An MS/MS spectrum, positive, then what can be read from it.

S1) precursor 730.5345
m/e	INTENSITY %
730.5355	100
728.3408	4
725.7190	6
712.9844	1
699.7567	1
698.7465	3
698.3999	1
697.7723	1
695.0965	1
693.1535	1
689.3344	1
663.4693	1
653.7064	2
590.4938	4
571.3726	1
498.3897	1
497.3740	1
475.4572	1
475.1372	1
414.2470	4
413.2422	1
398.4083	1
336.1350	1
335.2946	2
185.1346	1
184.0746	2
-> Tentative composition C40H77NO8P+. Observed at 1081 s.

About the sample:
Organism or sample type: Mus musculus
MS platform: 6545 Q-TOF LC/MS
Sample: material: bronchoalveolar lavage fluid; latitude and longitude as deposited: 40.00 N, 83.02 W; health: ARDS (acute respiratory distress syndrome); extract: chloroform-methanol-water (1:3:1); treatment: IL-4 engineered extracellular vesicles
Study: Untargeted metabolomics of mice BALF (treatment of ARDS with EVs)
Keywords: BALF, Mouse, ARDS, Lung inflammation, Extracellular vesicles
